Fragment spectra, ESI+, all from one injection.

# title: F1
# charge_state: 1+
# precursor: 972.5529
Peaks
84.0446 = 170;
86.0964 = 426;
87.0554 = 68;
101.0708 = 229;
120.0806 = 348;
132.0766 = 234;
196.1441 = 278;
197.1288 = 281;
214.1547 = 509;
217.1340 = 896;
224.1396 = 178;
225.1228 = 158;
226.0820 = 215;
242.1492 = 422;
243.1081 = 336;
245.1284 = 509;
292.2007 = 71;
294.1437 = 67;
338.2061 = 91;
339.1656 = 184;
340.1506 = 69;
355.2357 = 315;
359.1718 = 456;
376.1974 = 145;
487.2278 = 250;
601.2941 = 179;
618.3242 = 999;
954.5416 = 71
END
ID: Fragments with one fitting formula: 120.0806 C8H10N+, 101.0708 C4H9N2O+, 87.0554 C3H7N2O+, 86.0964 C5H12N+, 84.0446 C4H6NO+. Commonly read as 120.0806 (phenylalanine immonium), 86.0964 (leucine or isoleucine immonium), 84.0446 (glutamate or glutamine fragment), though other structures fit. No formula scored well. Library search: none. It comes off at 3.2 min.

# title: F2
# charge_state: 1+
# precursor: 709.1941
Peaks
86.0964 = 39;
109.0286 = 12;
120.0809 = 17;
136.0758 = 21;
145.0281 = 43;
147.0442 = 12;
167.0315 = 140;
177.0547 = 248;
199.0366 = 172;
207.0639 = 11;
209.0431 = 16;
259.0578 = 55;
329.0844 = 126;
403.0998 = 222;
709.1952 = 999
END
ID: Fragments with one fitting formula: 136.0758 C8H10NO+, 120.0809 C8H10N+, 86.0964 C5H12N+. Commonly read as 86.0964 (leucine or isoleucine immonium), though other structures fit. No formula scored well. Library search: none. It comes off at 3.2 min.

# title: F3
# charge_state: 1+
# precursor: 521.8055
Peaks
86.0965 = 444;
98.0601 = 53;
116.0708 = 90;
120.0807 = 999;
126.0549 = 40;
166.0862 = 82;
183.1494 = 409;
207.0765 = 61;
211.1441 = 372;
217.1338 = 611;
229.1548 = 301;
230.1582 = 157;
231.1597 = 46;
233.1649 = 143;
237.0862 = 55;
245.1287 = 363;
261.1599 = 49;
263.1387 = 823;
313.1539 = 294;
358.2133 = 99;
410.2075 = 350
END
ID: Fragments with one fitting formula: 120.0807 C8H10N+, 116.0708 C5H10NO2+, 98.0601 C5H8NO+, 86.0965 C5H12N+. Commonly read as 120.0807 (phenylalanine immonium), 86.0965 (leucine or isoleucine immonium), though other structures fit. No formula scored well. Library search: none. It comes off at 3.3 min.

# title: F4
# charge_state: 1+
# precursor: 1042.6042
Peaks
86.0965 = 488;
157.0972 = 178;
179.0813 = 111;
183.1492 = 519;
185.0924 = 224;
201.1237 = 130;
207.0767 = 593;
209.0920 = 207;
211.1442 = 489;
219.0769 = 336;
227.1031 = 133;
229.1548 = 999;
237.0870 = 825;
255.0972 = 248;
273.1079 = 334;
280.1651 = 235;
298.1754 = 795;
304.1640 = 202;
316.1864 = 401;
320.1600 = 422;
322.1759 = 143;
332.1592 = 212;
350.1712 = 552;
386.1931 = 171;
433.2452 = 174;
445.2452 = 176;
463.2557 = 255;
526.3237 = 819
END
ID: Fragments with one fitting formula: 157.0972 C7H13N2O2+, 86.0965 C5H12N+. Commonly read as 86.0965 (leucine or isoleucine immonium), though other structures fit. No formula scored well. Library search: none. It comes off at 3.3 min.

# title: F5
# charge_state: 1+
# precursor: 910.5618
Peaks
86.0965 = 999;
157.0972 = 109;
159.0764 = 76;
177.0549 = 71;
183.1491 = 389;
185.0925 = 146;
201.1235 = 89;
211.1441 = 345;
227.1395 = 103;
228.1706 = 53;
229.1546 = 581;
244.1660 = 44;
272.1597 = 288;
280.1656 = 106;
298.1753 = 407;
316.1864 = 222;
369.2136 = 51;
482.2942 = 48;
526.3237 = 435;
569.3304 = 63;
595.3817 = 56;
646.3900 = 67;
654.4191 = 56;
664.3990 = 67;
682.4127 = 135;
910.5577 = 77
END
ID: Fragments with one fitting formula: 159.0764 C6H11N2O3+, 157.0972 C7H13N2O2+, 86.0965 C5H12N+. Commonly read as 86.0965 (leucine or isoleucine immonium), though other structures fit. No formula scored well. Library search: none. It comes off at 3.4 min.

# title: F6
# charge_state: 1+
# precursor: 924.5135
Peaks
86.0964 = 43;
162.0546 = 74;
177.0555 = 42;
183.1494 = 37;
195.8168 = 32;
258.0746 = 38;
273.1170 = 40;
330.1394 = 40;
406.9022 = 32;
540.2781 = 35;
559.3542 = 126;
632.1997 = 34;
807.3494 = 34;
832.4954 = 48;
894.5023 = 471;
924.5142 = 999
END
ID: Neutral losses: CH2O to 894.5023. Fragments with one fitting formula: 86.0964 C5H12N+. No formula scored well. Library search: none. It comes off at 3.4 min.

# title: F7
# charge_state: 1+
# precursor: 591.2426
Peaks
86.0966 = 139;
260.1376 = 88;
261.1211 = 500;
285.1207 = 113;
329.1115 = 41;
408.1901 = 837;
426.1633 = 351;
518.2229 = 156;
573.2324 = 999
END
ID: Neutral losses: H2O to 573.2324. Fragments with one fitting formula: 86.0966 C5H12N+. Tentative formulas, best first: C29H34F3N4O6+ (90% of fragment height). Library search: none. It comes off at 3.5 min.

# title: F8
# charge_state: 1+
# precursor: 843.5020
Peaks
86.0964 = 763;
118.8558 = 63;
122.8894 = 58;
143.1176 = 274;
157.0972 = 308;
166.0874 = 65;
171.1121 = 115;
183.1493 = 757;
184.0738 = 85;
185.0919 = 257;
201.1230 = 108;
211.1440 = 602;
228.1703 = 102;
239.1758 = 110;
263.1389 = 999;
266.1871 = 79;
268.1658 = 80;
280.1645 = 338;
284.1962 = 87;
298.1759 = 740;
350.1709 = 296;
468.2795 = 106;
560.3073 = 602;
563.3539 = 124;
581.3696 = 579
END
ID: Fragments with one fitting formula: 157.0972 C7H13N2O2+, 86.0964 C5H12N+. No formula scored well. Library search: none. It comes off at 3.5 min.

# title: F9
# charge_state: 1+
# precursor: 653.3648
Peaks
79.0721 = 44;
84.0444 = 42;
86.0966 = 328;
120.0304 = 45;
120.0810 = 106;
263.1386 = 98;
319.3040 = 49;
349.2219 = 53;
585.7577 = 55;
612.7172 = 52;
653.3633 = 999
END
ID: Fragments with one fitting formula: 120.0810 C8H10N+, 86.0966 C5H12N+, 84.0444 C4H6NO+. Commonly read as 120.0810 (phenylalanine immonium), 86.0966 (leucine or isoleucine immonium), though other structures fit. No formula scored well. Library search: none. It comes off at 3.5 min.

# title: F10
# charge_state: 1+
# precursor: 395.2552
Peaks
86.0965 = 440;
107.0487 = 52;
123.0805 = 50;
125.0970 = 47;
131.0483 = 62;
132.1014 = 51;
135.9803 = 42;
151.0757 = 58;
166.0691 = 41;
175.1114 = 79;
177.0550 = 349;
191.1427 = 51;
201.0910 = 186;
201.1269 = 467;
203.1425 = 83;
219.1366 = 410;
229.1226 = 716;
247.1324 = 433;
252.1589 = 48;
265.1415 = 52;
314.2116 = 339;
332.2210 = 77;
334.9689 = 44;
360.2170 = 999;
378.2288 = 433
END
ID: Ion formula probably C21H35N2O5+. (p = 0.66). It comes off at 3.6 min.
Peak formulas, by exact mass: 86.0965 = C5H12N+ | 107.0487 = C7H7O+ | 123.0805 = C8H11O+ | 125.0970 = C8H13O+ | 131.0483 = C9H7O+ | 132.1014 = C6H14NO2+ | 151.0757 = C9H11O2+ | 175.1114 = C12H15O+ | 177.0550 = C10H9O3+ | 191.1427 = C13H19O+ | 201.0910 = C13H13O2+ | 201.1269 = C14H17O+ | 203.1425 = C14H19O+ | 247.1324 = C15H19O3+ | 252.1589 = C14H22NO3+ | 314.2116 = C20H28NO2+ (CH7NO3 lost) | 332.2210 = C20H30NO3+ (CH5NO2 lost) | 360.2170 = C21H30NO4+ (H2O + NH3 lost) | 378.2288 = C21H32NO5+ (NH3 lost)

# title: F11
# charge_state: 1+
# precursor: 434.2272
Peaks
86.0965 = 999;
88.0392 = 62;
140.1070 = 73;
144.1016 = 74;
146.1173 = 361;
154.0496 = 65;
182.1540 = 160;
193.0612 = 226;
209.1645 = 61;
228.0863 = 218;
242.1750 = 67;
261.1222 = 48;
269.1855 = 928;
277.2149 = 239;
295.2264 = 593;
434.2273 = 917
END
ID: Fragments with one fitting formula: 140.1070 C8H14NO+, 88.0392 C3H6NO2+, 86.0965 C5H12N+. Commonly read as 86.0965 (leucine or isoleucine immonium), though other structures fit. No formula scored well. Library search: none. It comes off at 3.7 min.

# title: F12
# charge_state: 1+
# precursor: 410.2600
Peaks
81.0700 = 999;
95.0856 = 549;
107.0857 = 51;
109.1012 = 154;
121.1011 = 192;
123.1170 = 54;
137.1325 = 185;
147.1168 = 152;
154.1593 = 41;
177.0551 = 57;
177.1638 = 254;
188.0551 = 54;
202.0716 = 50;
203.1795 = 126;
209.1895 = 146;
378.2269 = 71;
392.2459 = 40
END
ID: Fragments with one fitting formula: 147.1168 C11H15+, 137.1325 C10H17+, 123.1170 C9H15+, 121.1011 C9H13+, 109.1012 C8H13+, 107.0857 C8H11+, 95.0856 C7H11+, 81.0700 C6H9+. No formula scored well. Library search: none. It comes off at 3.9 min.

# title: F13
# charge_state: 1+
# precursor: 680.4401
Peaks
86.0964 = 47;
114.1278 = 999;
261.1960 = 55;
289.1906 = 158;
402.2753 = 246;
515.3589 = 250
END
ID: Ion formula probably C38H58N5O6+. (p = 0.54). It comes off at 3.9 min.
Peak formulas, by exact mass: 86.0964 = C5H12N+ | 114.1278 = C7H16N+ | 261.1960 = C16H25N2O+ | 289.1906 = C17H25N2O2+ | 402.2753 = C23H36N3O3+ | 515.3589 = C29H47N4O4+

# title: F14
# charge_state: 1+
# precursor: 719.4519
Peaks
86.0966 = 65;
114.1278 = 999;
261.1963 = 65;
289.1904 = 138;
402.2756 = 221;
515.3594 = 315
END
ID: Fragments with one fitting formula: 114.1278 C7H16N+, 86.0966 C5H12N+. No formula scored well. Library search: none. It comes off at 3.9 min.

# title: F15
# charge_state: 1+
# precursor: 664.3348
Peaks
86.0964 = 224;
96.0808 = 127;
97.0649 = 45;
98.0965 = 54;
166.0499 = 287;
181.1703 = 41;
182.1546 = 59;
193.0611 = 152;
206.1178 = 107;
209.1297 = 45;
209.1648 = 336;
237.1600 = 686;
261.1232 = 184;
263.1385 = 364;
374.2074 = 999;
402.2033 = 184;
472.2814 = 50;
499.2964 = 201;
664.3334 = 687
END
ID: Fragments with one fitting formula: 98.0965 C6H12N+, 96.0808 C6H10N+, 86.0964 C5H12N+. Commonly read as 86.0964 (leucine or isoleucine immonium), though other structures fit. No formula scored well. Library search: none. It comes off at 3.9 min.

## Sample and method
Organism: Zea mays
Mass spectrometer: Q-Exactive
Preparation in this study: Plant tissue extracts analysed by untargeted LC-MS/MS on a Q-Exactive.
Sample: treatment: uninoculated control; material: seed; time: time point T3
Dataset: Corn Time Laps II
Accession: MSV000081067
